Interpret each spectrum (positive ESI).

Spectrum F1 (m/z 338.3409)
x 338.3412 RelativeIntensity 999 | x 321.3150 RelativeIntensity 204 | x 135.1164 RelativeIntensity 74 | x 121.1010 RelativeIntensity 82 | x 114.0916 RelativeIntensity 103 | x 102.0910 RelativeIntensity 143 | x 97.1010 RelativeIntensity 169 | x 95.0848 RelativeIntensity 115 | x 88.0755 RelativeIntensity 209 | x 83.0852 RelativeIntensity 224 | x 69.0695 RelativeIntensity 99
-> Precursor loses NH3 to 321.3150. Tentatively the lipid FA 22:1 amide (C22H43NO, [M+H]+). Retention 20.1 min.

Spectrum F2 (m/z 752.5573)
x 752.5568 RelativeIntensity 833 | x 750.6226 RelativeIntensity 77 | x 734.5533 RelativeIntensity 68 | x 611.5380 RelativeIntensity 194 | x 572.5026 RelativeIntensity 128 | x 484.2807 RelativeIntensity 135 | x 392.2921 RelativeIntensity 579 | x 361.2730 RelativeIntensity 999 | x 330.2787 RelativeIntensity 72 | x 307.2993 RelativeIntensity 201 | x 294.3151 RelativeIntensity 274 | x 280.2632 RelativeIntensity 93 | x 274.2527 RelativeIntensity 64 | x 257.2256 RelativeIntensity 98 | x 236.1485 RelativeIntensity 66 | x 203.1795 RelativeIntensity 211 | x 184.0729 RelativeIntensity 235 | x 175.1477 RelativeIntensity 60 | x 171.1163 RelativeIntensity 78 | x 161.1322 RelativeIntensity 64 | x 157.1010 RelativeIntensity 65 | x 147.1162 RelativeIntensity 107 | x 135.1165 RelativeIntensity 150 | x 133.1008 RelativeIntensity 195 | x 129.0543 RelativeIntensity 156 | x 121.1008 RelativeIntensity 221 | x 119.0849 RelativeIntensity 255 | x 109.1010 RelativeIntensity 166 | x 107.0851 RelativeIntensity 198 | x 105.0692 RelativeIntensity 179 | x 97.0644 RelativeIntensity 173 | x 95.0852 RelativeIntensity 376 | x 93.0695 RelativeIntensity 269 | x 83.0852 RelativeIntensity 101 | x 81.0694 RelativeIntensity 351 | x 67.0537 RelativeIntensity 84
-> Precursor loses C2H8NO4P to 611.5380. Assigned ions: 361.2730 C23H37O3+, 95.0852 C7H11+, 81.0694 C6H9+. Best ion formula, uncertain: C43H79NO7P+. Likely class: Glycerophospholipids. Retention 20.2 min.

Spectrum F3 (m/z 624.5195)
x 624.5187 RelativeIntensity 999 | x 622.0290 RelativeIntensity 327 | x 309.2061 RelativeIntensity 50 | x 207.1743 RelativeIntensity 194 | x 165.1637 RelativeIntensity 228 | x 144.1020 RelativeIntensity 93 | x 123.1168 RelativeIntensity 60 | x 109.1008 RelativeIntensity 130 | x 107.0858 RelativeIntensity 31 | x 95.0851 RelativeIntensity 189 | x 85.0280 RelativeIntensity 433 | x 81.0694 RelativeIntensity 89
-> Low-mass fragments fit 165.1637 C12H21+, 144.1020 C7H14NO2+, 123.1168 C9H15+, 109.1008 C8H13+, 107.0858 C8H11+, 95.0851 C7H11+, 85.0280 C4H5O2+, 81.0694 C6H9+. Retention 20.4 min.

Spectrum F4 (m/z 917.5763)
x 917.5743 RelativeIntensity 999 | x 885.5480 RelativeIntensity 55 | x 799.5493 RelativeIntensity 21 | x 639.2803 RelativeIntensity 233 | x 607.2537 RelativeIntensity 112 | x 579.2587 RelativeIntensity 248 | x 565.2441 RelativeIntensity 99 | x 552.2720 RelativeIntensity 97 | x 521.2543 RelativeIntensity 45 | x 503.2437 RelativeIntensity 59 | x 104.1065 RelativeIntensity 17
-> Precursor loses CH4O to 885.5480. Best ion formula, uncertain: C56H77N4O7+. Retention 20.6 min.
Possible structures for C56H76N4O7 [M+H]+ (probability): C=Cc1c(C)c2cc3nc(c4c5nc(cc6[nH]c(cc1[nH]2)c(C)c6CC)C(C)=C5C(=O)OC4(OC)C(=O)OC)C(CCC(=O)OCC=C(C)CCCC(C)CCCC(C)CCCC(C)C)C3C, p=0.50; not listed, p=0.50

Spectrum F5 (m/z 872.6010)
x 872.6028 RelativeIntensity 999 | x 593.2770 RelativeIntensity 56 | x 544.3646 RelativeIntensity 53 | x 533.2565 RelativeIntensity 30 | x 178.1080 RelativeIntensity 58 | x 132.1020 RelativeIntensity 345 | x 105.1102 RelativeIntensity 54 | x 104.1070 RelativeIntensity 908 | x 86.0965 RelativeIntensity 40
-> Fragments: 544.3646 C32H50NO6+, 178.1080 C7H16NO4+, 132.1020 C6H14NO2+, 104.1070 C5H14NO+, 86.0965 C5H12N+. Best ion formula, uncertain: C54H82NO8+. Retention 20.7 min.

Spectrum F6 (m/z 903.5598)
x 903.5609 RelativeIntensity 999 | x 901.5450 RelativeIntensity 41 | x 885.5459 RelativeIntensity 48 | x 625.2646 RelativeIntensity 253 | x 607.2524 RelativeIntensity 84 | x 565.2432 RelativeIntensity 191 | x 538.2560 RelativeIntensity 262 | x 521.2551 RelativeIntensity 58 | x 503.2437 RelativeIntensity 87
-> Precursor loses H2O to 885.5459. [M+H]+ of C55H74N4O7; a weak lead is C=Cc1c(C)c2cc3nc(c4c5nc(cc6[nH]c(cc1[nH]2)c(C)c6CC)C(C)=C5C(=O)OC4(O)C(=O)OC)C(CCC(=O)OCC=C(C)CCCC(C)CCCC(C)CCCC(C)C)C3C or something close to it. Retention 20.8 min.
Possible structures for C55H74N4O7 [M+H]+ (probability): C=Cc1c(C)c2cc3nc(c4c5nc(cc6[nH]c(cc1[nH]2)c(C)c6CC)C(C)=C5C(=O)OC4(O)C(=O)OC)C(CCC(=O)OCC=C(C)CCCC(C)CCCC(C)CCCC(C)C)C3C, p=0.59; not listed, p=0.41

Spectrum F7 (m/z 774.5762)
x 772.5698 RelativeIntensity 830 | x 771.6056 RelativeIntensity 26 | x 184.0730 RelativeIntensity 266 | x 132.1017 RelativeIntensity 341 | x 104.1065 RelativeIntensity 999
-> Best ion formula, uncertain: C46H78NO8+. Retention 20.9 min.

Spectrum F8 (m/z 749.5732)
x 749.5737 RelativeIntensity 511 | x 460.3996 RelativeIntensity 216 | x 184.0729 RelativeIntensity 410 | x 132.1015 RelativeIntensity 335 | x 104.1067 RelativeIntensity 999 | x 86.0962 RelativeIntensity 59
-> Low-mass fragments fit 104.1067 C5H14NO+, 86.0962 C5H12N+. Possible markers: 104.1067 (choline). Retention 21.1 min.

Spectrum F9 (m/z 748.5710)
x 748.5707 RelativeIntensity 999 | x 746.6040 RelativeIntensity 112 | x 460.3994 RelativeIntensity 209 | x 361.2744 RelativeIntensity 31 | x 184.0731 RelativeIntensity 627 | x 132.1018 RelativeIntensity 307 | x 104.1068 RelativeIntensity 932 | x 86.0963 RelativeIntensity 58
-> Low-mass fragments fit 104.1068 C5H14NO+, 86.0963 C5H12N+. Possible markers: 104.1068 (choline). Retention 21.1 min.

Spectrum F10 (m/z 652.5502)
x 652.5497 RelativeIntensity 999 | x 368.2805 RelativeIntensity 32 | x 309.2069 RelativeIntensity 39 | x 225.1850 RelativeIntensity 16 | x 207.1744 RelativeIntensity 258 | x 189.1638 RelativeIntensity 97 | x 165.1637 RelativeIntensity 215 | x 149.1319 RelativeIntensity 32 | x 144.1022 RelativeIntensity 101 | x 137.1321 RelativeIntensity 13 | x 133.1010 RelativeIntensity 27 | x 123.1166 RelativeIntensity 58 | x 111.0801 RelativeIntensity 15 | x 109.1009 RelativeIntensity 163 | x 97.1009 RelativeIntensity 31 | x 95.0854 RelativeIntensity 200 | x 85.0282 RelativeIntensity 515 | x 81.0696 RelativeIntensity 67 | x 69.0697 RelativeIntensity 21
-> C39H74NO6+; most likely C39H74NO6 as [M]+. No structure assigned. A better scan would help confirm this. Retention 21.2 min.

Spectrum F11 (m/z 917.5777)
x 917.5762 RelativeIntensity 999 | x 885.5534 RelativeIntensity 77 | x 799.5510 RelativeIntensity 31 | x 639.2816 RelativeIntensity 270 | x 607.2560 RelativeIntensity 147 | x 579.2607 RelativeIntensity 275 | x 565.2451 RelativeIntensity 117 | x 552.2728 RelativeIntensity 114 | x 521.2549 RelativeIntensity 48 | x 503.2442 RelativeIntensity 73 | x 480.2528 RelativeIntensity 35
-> Precursor loses CH4O to 885.5534. C56H77N4O7+; most likely C56H76N4O7 as [M+H]+. No structure assigned. Likely class: Tetrapyrroles and derivatives. A better scan would help confirm this. Retention 21.3 min.
Possible structures for C56H76N4O7 [M+H]+ (probability): C=Cc1c(C)c2cc3nc(c4c5nc(cc6[nH]c(cc1[nH]2)c(C)c6CC)C(C)=C5C(=O)OC4(OC)C(=O)OC)C(CCC(=O)OCC=C(C)CCCC(C)CCCC(C)CCCC(C)C)C3C, p=0.29; C=Cc1c2[nH]c(c1C)C=C1N=C(C(=C(O)C(=O)OC)C3=NC(=CC4=NC(=C2)C(C)=C4CC)C(C)=C3C(=O)OC)C(CCC(=O)OCC=C(C)CCCC(C)CCCC(C)CCCC(C)C)C1C, p=0.20; not listed, p=0.51

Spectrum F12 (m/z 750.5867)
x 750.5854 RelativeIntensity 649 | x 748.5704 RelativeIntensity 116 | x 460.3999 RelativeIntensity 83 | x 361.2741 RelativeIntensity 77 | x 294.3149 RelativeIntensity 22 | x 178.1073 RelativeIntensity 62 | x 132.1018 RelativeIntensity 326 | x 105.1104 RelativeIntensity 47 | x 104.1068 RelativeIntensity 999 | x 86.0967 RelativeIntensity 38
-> Peaks explained: 132.1018 C6H14NO2+, 104.1068 C5H14NO+. C44H80NO8+; most likely C44H79NO8 as [M+H]+. No structure assigned. Likely class: Glycerolipids. Retention 21.5 min.

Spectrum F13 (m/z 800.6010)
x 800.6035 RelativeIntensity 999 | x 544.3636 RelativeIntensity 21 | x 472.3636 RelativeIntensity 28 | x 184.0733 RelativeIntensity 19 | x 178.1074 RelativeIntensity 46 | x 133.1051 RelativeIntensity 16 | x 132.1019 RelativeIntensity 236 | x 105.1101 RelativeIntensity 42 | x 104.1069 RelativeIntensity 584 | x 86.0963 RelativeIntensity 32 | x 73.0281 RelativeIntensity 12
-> Best ion formula, uncertain: C48H82NO8+. Retention 21.7 min.

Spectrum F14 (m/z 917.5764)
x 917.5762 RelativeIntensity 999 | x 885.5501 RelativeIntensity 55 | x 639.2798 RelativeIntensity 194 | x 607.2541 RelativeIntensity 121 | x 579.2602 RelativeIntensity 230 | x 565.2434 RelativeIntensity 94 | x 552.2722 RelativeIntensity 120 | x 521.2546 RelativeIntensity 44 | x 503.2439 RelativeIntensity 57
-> Precursor loses CH4O to 885.5501. C56H77N4O7+; most likely C56H76N4O7 as [M+H]+. No structure assigned. Likely class: Tetrapyrroles and derivatives. A better scan would help confirm this. Retention 21.9 min.
Possible structures for C56H76N4O7 [M+H]+ (probability): C=Cc1c(C)c2cc3nc(c4c5nc(cc6[nH]c(cc1[nH]2)c(C)c6CC)C(C)=C5C(=O)OC4(OC)C(=O)OC)C(CCC(=O)OCC=C(C)CCCC(C)CCCC(C)CCCC(C)C)C3C, p=0.29; C=Cc1c2[nH]c(c1C)C=C1N=C(C(=C(O)C(=O)OC)C3=NC(=CC4=NC(=C2)C(C)=C4CC)C(C)=C3C(=O)OC)C(CCC(=O)OCC=C(C)CCCC(C)CCCC(C)CCCC(C)C)C1C, p=0.20; not listed, p=0.51

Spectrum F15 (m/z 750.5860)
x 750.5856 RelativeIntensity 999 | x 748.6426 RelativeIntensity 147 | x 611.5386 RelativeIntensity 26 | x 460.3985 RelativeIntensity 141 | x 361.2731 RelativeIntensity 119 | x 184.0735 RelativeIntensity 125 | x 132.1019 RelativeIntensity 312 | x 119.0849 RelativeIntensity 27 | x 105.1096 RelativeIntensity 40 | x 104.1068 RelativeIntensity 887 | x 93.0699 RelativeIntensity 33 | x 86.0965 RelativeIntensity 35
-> C44H80NO8+; most likely C44H79NO8 as [M+H]+. No structure assigned. Likely class: Glycerolipids. Retention 22.0 min.

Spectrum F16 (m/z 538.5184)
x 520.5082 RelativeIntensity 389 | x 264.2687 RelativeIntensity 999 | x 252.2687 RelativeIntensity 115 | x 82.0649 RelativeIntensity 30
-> Precursor loses H2O to 520.5082. Tentatively the lipid Cer 34:1;O2 (C34H67NO3, [M+H]+). Retention 22.4 min.

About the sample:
Organism or sample type: Orbicella faveolata
Instrument: impact II
Preparation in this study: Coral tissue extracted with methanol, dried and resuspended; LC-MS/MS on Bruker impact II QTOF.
Time: Fall
Material: coral tissue extract
Dataset: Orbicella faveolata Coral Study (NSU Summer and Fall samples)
